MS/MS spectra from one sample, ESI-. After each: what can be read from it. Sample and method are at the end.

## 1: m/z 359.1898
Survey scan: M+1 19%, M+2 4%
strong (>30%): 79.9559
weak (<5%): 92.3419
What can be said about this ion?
Ion formula probably C18H31O5S-. Another ion of the same compound would help confirm this. It comes off at 326 s. CE 60.

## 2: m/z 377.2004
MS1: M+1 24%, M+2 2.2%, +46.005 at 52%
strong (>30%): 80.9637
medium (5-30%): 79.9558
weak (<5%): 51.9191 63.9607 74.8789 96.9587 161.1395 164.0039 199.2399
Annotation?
Ion formula probably C18H33O6S-. This scan alone may not settle the call. It comes off at 330 s. CE 60.

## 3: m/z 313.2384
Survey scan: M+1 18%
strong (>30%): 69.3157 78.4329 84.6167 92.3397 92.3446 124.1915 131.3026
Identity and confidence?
The ion is C18H33O4-. This scan alone may not settle the call. Much of the strong signal is not assigned to this ion. It comes off at 311 s. CE 60.

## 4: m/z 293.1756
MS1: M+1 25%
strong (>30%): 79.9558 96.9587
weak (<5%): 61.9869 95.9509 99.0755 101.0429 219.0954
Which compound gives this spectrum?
The ion is C17H25O4-. This scan alone may not settle the call. Much of the strong signal is not assigned to this ion. It comes off at 326 s. CE 60.

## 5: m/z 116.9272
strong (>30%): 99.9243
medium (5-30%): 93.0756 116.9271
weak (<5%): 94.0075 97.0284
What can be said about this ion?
Likely inorganic or metal-containing ion. It comes off at 335 s. CE 60.

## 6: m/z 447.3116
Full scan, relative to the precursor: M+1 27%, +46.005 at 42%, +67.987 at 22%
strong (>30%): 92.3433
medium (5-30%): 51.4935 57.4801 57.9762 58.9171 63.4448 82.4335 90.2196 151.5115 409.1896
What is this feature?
Ion formula probably C27H43O5-. Another ion of the same compound would help confirm this. Much of the strong signal is not assigned to this ion. It comes off at 311 s. CE 60.

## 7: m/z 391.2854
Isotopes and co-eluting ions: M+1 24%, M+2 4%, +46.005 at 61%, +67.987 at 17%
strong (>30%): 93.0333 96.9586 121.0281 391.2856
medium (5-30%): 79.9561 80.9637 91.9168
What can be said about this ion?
The ion is C24H39O4-. This scan alone may not settle the call. It comes off at 332 s. CE 60.

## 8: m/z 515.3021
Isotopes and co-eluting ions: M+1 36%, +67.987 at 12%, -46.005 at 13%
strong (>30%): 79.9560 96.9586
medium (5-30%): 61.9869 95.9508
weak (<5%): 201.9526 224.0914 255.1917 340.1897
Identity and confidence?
Ion formula probably C30H43O7-. This scan alone may not settle the call. Much of the strong signal is not assigned to this ion. It comes off at 330 s. CE 60.

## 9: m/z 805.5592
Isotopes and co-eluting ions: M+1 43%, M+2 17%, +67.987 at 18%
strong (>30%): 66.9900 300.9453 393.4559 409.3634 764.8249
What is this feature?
Ion formula probably C48H78NaO8-. Another ion of the same compound would help confirm this. Much of the strong signal is not assigned to this ion. It comes off at 337 s. CE 60.

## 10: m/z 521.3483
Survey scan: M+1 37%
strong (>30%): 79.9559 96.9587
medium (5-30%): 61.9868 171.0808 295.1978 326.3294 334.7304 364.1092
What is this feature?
Ion formula probably C30H49O7-. Another ion of the same compound would help confirm this. Much of the strong signal is not assigned to this ion. It comes off at 315 s. CE 60.

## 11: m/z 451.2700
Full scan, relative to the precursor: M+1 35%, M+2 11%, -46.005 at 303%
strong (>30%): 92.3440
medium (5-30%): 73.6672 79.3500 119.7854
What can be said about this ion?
The ion is C25H39O7-. This scan alone may not settle the call. Much of the strong signal is not assigned to this ion. It comes off at 324 s. CE 60.

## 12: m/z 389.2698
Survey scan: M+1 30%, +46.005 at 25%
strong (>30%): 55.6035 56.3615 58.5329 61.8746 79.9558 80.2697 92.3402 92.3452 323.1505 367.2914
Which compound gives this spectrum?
Ion formula probably C24H37O4-. Much of the strong signal is not assigned to this ion. It comes off at 319 s. CE 60.

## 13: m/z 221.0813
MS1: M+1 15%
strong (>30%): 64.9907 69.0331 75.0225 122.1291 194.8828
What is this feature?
The ion is C12H13O4-. This scan alone may not settle the call. Much of the strong signal is not assigned to this ion. It comes off at 315 s. CE 60.

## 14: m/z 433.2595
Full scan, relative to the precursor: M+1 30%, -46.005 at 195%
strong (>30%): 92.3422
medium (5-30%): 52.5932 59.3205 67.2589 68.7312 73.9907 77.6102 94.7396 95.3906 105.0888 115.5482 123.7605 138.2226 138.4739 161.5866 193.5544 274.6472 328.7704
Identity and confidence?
Ion formula probably C25H37O6-. Much of the strong signal is not assigned to this ion. It comes off at 313 s. CE 60.

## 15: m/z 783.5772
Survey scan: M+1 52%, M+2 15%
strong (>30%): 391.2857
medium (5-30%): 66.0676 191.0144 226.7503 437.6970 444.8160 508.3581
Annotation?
The ion is C48H79O8-. Another ion of the same compound would help confirm this. It comes off at 336 s. CE 60.

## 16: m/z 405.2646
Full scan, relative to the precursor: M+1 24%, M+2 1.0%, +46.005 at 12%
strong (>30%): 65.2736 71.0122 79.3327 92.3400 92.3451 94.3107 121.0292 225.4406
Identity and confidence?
Ion formula probably C24H37O5-. This scan alone may not settle the call. Much of the strong signal is not assigned to this ion. It comes off at 311 s. CE 60.

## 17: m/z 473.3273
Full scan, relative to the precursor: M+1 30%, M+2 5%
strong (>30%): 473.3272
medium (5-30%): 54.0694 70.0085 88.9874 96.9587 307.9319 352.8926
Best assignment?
Ion formula probably C29H45O5-. It comes off at 321 s. CE 60.

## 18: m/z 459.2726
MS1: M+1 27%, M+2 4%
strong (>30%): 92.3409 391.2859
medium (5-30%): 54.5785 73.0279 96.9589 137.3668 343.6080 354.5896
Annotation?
The ion is C25H40NaO6-. Another ion of the same compound would help confirm this. Much of the strong signal is not assigned to this ion. It comes off at 337 s. CE 60.

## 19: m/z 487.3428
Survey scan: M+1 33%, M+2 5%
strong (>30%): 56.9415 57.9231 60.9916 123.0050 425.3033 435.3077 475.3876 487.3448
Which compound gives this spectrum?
Ion formula probably C30H47O5-. This scan alone may not settle the call. Much of the strong signal is not assigned to this ion. It comes off at 319 s. CE 60.

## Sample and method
Sample origin: Rattus norvegicus
MS platform: Thermo Q Exactive Orbitrap
This injection: time: 2 weeks; treatment: Rhododendron molle extract; health: CCl4-induced liver fibrosis; material: feces; chromatography: Reversed phase; ACQUITY UPLC HSS T3 (100 x 2.1mm, 1.8um)
Data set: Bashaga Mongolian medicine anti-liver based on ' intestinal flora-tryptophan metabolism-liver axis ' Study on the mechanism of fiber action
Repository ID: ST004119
